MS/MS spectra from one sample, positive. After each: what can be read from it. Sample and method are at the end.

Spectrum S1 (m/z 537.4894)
strong (>30%): 83.0851 [C6H11+] 97.1005 [C7H13+] 111.1171 [C8H15+] 133.1011 [C10H13+] 161.1358 193.1604 245.2267 [C18H29+] 263.2387 [C18H31O+] 282.2823 299.3067
-> Best ion formula, uncertain: C34H65O4+. Likely class: Fatty Acyls. Elutes at 524 s.

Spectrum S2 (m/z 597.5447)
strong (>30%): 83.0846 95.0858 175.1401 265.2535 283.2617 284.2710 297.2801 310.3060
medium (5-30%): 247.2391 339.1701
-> Best ion formula, uncertain: C37H73O5+. This scan alone may not settle the call. Elutes at 526 s.

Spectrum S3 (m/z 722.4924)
strong (>30%): 251.0467 [C12H12O4P+] 327.0774 [C18H16O4P+] 383.1346 439.2035 [C26H32O4P+] 495.2664 [C30H40O4P+] 607.3975 663.4501 664.4643 [C42H65O4P+•] 685.4388
medium (5-30%): 496.2689
-> Best ion formula, uncertain: C44H69NO5P+. Elutes at 533 s.

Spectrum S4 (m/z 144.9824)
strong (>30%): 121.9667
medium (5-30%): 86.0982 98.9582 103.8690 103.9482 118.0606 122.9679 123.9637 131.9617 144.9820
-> Reads as inorganic or metal-containing ion. Elutes at 530 s.

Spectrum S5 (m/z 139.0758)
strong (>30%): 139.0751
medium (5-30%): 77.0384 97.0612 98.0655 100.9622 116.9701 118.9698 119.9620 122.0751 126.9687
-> C8H11O2+; most likely C8H10O2 as [M+H]+. No structure assigned. Elutes at 524 s.

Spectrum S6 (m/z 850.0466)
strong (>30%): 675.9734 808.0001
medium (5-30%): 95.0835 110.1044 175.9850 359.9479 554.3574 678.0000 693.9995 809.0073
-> Losses from the precursor: C3H6 to 808.0001. Elutes at 528 s.

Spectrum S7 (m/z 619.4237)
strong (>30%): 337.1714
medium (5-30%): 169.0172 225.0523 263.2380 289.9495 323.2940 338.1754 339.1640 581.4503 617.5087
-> No annotation. Elutes at 523 s.

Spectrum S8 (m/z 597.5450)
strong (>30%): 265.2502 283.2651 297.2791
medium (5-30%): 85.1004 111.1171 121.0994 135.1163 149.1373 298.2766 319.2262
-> Best ion formula, uncertain: C37H73O5+. This scan alone may not settle the call. Elutes at 527 s.

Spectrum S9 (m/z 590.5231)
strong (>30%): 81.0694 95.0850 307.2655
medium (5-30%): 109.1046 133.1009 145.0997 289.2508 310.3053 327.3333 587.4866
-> Best ion formula, uncertain: C38H69O4+. What was isolated is the M+1 isotope of that ion. Elutes at 528 s.

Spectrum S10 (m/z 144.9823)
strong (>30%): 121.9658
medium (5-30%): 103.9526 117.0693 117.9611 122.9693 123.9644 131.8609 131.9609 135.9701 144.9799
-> Reads as inorganic or metal-containing ion. Elutes at 531 s.

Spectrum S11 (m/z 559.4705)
strong (>30%): 81.0691 [C6H9+] 83.0856 [C6H11+] 95.0859 [C7H11+] 97.1017 [C7H13+] 109.1005 [C8H13+] 111.1164 [C8H15+] 123.1163 [C9H15+] 245.2282 [C18H29+] 263.2387 [C18H31O+] 559.4742 [C34H64NaO4+ (precursor)]
-> C34H64NaO4+; most likely C34H64O4 as [M+Na]+. No structure assigned. This ion alone may not settle the call. Elutes at 526 s.

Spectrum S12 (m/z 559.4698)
strong (>30%): 81.0700 [C6H9+] 83.0854 [C6H11+] 95.0843 97.1003 111.1169 [C8H15+] 125.1323 [C9H17+] 193.1597 [C13H21O+] 245.2283 [C18H29+] 263.2377 [C18H31O+] 559.4766 [C34H64NaO4+ (precursor)]
-> C34H64NaO4+; most likely C34H64O4 as [M+Na]+. No structure assigned. This ion alone may not settle the call. Elutes at 525 s.

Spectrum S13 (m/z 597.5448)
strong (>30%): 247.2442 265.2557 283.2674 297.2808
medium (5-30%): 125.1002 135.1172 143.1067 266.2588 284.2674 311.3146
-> C37H73O5+; most likely C37H72O5 as [M+H]+. No structure assigned. Elutes at 527 s.

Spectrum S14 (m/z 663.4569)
strong (>30%): 327.0775 [C18H16O4P+] 383.1377 439.2061 [C26H32O4P+] 495.2640 496.2774 [C30H41O4P+•] 607.3911 [C38H56O4P+ (loss of C4H8)] 661.5323 663.4551 [C42H64O4P+ (precursor)]
medium (5-30%): 551.3312 [C34H48O4P+] 608.3854
-> The ion is C42H64O4P+. This scan alone may not settle the call. Elutes at 533 s.
Ranked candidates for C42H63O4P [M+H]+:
  Tris(2,4-di-tert-butylphenyl)phosphate, CC(C)(C)c1ccc(OP(=O)(Oc2ccc(C(C)(C)C)cc2C(C)(C)C)Oc2ccc(C(C)(C)C)cc2C(C)(C)C)c(C(C)(C)C)c1: 13%
  something else: 87%

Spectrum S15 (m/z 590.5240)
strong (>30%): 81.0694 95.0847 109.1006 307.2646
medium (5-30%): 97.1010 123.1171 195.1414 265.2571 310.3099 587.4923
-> By mass alone: 123.1171 C9H15+, 109.1006 C8H13+, 97.1010 C7H13+, 81.0694 C6H9+. Elutes at 531 s.

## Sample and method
Mass spectrometer: maXis
Run type: blank
Data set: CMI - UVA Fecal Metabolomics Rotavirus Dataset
